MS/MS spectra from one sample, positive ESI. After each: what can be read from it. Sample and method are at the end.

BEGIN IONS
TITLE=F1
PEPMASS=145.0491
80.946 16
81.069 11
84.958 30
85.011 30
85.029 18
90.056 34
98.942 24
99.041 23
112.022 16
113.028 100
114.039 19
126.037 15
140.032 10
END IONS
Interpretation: Neutral losses: C2H4O2 to 85.029. Ion formula probably C6H9O4+. It comes off at 0.6 min.

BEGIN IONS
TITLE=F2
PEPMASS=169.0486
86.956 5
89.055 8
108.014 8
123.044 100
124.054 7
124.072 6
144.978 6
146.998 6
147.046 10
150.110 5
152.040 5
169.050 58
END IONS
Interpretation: Neutral losses: CH2O2 to 123.044. Fragments with one fitting formula: 123.044 C7H7O2+. No confident formula. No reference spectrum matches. It comes off at 1.0 min.

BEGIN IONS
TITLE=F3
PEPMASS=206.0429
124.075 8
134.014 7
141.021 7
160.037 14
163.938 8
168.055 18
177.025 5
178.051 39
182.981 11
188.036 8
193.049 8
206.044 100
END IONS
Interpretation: Neutral losses: CH2O2 to 160.037. No confident formula. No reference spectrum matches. It comes off at 1.1 min.

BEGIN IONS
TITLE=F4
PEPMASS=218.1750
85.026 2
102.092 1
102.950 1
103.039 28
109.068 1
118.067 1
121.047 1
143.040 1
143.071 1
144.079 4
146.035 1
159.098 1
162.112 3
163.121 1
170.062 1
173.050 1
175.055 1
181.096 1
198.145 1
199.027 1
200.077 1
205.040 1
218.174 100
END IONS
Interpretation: Ion formula probably C11H24NO3+. A better scan would help confirm this. (p = 0.79). It comes off at 2.1 min.

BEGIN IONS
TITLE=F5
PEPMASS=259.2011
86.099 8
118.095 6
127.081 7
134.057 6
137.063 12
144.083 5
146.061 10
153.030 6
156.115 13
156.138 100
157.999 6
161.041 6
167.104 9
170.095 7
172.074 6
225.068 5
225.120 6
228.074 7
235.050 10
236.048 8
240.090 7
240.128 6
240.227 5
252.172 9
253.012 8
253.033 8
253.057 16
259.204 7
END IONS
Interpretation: Ion formula probably C13H27N2O3+. Likely class: Carboxylic acids and derivatives. (p = 0.59). It comes off at 2.2 min.

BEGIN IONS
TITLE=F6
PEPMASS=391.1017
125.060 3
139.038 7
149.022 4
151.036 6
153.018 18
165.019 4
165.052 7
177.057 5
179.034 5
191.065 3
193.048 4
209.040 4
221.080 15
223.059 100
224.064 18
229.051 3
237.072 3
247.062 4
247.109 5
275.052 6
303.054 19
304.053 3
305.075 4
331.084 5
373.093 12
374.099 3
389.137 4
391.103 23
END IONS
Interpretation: Main product ions: 223.059 C11H11O5+, 153.018 C7H5O4+. C19H19O9+; most likely C19H18O9 as [M+H]+. No structure assigned. (p = 0.82). It comes off at 2.3 min.

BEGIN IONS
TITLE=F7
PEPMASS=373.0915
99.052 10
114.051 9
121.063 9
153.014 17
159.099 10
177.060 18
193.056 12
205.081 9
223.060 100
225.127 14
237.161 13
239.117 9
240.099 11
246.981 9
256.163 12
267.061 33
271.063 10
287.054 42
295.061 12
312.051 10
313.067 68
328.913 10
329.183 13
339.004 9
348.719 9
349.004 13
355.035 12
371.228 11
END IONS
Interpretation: Main product ions: 287.054 C15H11O6+, 223.060 C11H11O5+. Ion formula probably C19H17O8+. Some main peaks are unassigned, so the spectrum may be mixed. It comes off at 2.3 min.

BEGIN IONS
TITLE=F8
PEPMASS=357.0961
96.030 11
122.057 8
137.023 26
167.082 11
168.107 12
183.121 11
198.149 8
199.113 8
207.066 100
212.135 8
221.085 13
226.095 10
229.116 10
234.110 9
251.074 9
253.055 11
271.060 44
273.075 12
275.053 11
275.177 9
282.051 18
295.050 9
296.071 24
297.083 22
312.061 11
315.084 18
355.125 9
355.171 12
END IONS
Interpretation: Fragment formulas: 271.060 C15H11O5+, 137.023 C7H5O3+. Ion formula probably C19H17O7+. It comes off at 2.7 min.

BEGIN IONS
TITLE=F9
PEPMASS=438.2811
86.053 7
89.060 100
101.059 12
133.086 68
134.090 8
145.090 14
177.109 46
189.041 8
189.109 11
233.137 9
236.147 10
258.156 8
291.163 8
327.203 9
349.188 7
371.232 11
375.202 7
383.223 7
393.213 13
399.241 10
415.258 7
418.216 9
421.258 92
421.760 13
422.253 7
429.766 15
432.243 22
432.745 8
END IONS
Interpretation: Fragments with one fitting formula: 89.060 C4H9O2+. No confident formula. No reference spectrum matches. It comes off at 3.1 min.

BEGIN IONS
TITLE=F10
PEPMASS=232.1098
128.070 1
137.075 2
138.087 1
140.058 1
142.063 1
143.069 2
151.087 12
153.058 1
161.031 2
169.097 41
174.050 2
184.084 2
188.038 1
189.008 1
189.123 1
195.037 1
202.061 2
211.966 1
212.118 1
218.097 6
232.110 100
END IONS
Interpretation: Fragments with one fitting formula: 169.097 C8H13N2O2+, 151.087 C8H11N2O+. No confident formula. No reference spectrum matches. It comes off at 3.2 min.

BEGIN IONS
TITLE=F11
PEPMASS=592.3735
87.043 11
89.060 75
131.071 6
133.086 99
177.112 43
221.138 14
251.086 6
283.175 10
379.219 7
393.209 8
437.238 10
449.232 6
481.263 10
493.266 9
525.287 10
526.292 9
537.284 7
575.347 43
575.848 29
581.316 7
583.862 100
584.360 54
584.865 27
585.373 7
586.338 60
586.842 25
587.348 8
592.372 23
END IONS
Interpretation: Neutral losses: NH3 to 575.347. Fragments with one fitting formula: 89.060 C4H9O2+, 87.043 C4H7O2+. No confident formula. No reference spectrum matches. It comes off at 3.4 min.

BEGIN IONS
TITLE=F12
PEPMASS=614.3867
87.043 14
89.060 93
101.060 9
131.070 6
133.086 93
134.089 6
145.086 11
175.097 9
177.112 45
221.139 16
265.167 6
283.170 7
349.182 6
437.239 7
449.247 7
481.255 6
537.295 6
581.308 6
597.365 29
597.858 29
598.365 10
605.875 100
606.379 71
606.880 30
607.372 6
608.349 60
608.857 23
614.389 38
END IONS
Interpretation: Fragments with one fitting formula: 145.086 C7H13O3+, 131.070 C6H11O3+, 89.060 C4H9O2+, 87.043 C4H7O2+. No confident formula. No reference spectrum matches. It comes off at 3.4 min.

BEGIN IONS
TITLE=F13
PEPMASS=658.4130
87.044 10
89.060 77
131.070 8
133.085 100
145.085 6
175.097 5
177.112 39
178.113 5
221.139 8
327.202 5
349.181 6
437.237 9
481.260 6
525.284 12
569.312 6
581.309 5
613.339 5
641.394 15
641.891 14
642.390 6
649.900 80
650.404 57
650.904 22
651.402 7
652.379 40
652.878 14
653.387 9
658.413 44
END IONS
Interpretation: Fragments with one fitting formula: 131.070 C6H11O3+, 89.060 C4H9O2+, 87.044 C4H7O2+. No confident formula. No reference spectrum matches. It comes off at 3.5 min.

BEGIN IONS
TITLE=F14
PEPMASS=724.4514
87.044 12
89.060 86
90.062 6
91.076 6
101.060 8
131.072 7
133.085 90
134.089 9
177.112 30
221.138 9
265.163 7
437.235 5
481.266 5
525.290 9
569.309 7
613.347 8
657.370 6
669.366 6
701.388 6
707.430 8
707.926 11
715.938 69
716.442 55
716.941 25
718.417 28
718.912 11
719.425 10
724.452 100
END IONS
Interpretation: Fragments with one fitting formula: 101.060 C5H9O2+, 89.060 C4H9O2+, 87.044 C4H7O2+. No confident formula. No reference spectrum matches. It comes off at 3.6 min.

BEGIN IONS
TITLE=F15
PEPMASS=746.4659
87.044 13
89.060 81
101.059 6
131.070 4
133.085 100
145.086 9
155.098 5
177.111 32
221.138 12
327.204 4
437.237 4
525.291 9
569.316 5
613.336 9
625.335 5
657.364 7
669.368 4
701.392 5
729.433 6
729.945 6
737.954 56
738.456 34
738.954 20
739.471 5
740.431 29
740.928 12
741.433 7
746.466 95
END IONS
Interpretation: Fragments with one fitting formula: 145.086 C7H13O3+, 89.060 C4H9O2+, 87.044 C4H7O2+. No confident formula. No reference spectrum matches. It comes off at 3.6 min.

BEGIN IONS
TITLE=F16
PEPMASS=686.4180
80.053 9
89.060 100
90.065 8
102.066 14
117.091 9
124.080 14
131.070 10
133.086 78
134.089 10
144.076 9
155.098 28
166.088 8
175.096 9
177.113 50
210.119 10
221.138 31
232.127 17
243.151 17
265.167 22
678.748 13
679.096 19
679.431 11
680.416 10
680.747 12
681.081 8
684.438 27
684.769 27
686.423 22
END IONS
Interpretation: Fragments with one fitting formula: 144.076 C5H10N3O2+, 131.070 C6H11O3+, 117.091 C6H13O2+. No confident formula. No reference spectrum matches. It comes off at 4.0 min.

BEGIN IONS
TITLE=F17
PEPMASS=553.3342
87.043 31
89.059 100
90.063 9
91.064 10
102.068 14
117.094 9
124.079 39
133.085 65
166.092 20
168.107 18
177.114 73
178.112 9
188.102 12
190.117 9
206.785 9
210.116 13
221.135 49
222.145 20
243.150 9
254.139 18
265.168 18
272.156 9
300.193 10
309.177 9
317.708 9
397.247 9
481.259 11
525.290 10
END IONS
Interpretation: Fragments with one fitting formula: 89.059 C4H9O2+, 87.043 C4H7O2+. No confident formula. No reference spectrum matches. It comes off at 4.0 min.

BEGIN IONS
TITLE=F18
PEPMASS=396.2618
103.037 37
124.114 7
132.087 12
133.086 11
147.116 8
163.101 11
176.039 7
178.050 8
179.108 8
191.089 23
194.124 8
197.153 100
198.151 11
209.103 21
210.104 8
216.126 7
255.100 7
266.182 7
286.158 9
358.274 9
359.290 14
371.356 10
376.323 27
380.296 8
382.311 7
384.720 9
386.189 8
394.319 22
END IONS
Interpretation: Fragments with one fitting formula: 147.116 C11H15+. No confident formula. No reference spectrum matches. It comes off at 4.4 min.

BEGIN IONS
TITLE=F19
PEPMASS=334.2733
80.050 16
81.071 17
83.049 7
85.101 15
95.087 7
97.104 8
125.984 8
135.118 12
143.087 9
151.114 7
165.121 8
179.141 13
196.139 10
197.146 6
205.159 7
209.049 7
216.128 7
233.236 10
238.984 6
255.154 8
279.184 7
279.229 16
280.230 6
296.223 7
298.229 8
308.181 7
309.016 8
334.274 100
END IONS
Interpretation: Ion formula probably C21H36NO2+. It comes off at 4.8 min.

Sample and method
Organism: Homo sapiens
Mass spectrometer: maXis impact HD
Preparation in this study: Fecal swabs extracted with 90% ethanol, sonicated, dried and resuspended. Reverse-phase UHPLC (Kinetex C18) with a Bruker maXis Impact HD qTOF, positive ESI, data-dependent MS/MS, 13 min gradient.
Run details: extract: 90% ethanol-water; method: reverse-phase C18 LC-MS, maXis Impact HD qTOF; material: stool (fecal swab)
Title: American Gut Phase 1 - Metabolomics
Keywords: human, stool, fecal, metabolome
